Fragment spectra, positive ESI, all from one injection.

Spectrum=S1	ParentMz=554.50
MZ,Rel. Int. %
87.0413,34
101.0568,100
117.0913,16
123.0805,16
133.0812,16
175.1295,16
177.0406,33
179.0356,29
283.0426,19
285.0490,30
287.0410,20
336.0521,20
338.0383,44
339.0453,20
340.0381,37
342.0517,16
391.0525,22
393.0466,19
Fragments with one fitting formula: 123.0805 C8H11O+, 117.0913 C6H13O2+. Formula: undetermined. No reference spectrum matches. RT = 11.4 min

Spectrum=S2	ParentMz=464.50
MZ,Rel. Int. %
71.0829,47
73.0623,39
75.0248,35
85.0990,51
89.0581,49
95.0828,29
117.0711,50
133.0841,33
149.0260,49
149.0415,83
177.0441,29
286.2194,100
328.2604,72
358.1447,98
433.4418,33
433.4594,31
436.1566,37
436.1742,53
Formula: undetermined. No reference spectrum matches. RT = 11.8 min

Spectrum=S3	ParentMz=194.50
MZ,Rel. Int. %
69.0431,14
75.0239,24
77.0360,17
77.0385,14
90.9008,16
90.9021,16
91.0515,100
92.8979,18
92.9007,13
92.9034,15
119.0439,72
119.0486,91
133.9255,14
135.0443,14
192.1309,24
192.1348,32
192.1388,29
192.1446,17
Formula: undetermined. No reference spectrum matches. RT = 12.1 min

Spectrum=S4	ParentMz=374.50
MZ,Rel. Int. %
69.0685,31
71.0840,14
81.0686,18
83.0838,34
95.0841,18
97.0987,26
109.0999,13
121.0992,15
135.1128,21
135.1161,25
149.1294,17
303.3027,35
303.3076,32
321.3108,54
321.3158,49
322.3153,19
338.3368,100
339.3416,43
Fragments with one fitting formula: 135.1128 C5H15N2O2+. Formula: undetermined. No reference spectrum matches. RT = 12.5 min

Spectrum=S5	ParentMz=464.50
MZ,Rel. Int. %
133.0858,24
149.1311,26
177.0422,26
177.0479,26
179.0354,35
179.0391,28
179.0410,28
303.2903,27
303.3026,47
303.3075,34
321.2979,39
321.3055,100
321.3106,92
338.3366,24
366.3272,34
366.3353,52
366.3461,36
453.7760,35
Fragments with one fitting formula: 133.0858 C6H13O3+. Formula: undetermined. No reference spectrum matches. RT = 12.7 min

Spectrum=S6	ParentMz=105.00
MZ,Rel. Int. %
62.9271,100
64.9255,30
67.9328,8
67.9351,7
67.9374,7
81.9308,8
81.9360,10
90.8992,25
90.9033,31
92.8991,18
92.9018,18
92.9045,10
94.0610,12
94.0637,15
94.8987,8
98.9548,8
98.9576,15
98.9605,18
Reads as inorganic or metal-containing ion. RT = 12.7 min

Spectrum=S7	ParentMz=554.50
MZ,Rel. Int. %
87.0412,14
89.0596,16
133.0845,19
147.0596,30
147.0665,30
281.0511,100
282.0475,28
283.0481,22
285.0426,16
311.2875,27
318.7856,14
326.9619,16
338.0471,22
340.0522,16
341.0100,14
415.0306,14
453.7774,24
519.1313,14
Fragments with one fitting formula: 147.0665 C7H7N4+, 89.0596 C4H9O2+. Formula: undetermined. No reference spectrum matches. RT = 13.0 min

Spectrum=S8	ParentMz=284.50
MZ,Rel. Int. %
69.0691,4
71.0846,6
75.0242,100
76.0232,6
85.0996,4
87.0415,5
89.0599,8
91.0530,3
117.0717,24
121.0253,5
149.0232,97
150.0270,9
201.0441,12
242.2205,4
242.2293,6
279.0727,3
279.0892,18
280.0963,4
Formula: undetermined. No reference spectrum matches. RT = 13.2 min

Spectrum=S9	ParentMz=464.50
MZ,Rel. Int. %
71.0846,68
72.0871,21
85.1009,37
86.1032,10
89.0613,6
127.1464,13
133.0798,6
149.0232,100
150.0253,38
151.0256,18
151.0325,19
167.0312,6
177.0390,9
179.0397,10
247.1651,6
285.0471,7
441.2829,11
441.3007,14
Fragments with one fitting formula: 149.0232 C8H5O3+, 85.1009 C6H13+. Formula: undetermined. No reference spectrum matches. RT = 13.2 min

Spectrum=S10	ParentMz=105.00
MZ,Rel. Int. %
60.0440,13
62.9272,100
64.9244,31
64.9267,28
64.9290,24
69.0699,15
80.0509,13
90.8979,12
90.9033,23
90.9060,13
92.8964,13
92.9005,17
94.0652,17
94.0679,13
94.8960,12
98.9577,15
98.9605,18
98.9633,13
Reads as inorganic or metal-containing ion. RT = 13.4 min

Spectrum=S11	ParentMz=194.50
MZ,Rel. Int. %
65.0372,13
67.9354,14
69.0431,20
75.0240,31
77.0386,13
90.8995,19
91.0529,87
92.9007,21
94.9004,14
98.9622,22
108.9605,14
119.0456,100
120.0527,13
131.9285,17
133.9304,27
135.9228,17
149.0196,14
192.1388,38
Reads as inorganic or metal-containing ion. This scan alone may not settle the call. RT = 13.4 min

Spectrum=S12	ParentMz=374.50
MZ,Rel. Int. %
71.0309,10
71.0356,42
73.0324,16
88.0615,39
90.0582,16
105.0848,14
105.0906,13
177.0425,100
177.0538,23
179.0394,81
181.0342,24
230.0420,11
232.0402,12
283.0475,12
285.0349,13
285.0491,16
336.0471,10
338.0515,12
Fragments with one fitting formula: 105.0906 C5H13O2+. Formula: undetermined. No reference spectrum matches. RT = 14.6 min

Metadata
Source given for the study: Water
Material: drinking water passive sampler extract
Method: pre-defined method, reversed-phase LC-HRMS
